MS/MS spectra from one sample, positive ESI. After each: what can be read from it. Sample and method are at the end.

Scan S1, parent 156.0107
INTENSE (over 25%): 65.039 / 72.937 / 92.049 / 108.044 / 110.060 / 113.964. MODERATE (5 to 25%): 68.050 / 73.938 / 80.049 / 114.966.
Likely Sulfanilic acid, Nc1ccc(S(=O)(=O)O)cc1 (C6H7NO3S, [M+H-H2O]+). Likely class: Benzene and substituted derivatives. Observed at 2.4 min.
Peak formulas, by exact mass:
  113.964 C3NO2S+ (C3H6 lost)
  108.044 C6H6NO+ (OS lost)
  92.049 C6H6N+ (O2S lost)
  80.049 C5H6N+ (CO2S lost)
  68.050 C4H6N+ (C2O2S lost)
  65.039 C5H5+ (CHNO2S lost)
Ranked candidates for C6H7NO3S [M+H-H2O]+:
  0.85 Sulfanilic acid, Nc1ccc(S(=O)(=O)O)cc1
  0.06 Aniline-2-sulfonic acid, Nc1ccccc1S(=O)(=O)O
  0.09 other

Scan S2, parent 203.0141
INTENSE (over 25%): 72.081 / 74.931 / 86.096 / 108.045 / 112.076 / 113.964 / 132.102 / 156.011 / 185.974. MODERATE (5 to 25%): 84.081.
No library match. No confident formula. Low-mass fragments fit 108.045 C6H6NO+. Observed at 2.4 min.

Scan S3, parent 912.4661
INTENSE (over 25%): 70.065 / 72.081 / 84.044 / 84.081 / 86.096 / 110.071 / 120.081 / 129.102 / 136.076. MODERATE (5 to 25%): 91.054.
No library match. No confident formula. Low-mass fragments fit 136.076 C8H10NO+, 129.102 C6H13N2O+, 120.081 C8H10N+, 110.071 C5H8N3+, 91.054 C7H7+, 86.096 C5H12N+, 84.081 C5H10N+, 84.044 C4H6NO+, 72.081 C4H10N+, 70.065 C4H8N+. Observed at 2.5 min.

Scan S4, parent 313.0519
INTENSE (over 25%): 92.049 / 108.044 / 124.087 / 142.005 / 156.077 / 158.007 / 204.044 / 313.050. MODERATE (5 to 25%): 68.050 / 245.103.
Tentative composition C12H14ClN4O2S+. Likely class: Benzene and substituted derivatives. Observed at 2.5 min.
Peak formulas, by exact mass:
  313.050 precursor
  245.103 C12H13N4O2+ (HClS lost)
  156.077 C6H10N3O2+
  142.005 C6H5ClNO+
  124.087 C6H10N3+
  108.044 C6H6NO+
  92.049 C6H6N+
  68.050 C4H6N+
Ranked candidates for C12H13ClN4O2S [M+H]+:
  0.07 Sulfaclomide, Cc1nc(C)c(Cl)c(NS(=O)(=O)c2ccc(N)cc2)n1
  0.04 Cc1cc(NS(=O)(=O)c2ccc(N)c(Cl)c2)nc(C)n1 (in silico)
  0.89 other

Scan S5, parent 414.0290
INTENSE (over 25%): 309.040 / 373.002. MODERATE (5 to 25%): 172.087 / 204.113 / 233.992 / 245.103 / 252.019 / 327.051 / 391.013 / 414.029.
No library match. No confident formula. Low-mass fragments fit 172.087 C10H10N3+. Observed at 2.5 min.

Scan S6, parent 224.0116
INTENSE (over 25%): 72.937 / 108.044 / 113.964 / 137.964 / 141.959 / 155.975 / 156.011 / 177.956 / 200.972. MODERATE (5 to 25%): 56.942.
Likely inorganic or metal-containing ion. Observed at 2.5 min.

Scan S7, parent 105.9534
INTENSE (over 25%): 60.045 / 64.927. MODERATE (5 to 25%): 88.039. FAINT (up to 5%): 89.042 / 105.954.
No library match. No confident formula. Observed at 2.5 min.

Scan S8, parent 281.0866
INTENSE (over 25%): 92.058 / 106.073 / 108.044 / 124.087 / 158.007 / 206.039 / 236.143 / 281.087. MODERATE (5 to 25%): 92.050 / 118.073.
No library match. No confident formula. Low-mass fragments fit 124.087 C6H10N3+, 108.044 C6H6NO+, 92.050 C6H6N+. Observed at 2.5 min.

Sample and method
Organism or sample type: Mus musculus
Instrument: Q Exactive
This injection: method: C8 reverse phase, positive mode, Q Exactive ddMS2
Study: Mice GIMap Small-Intestine Positive
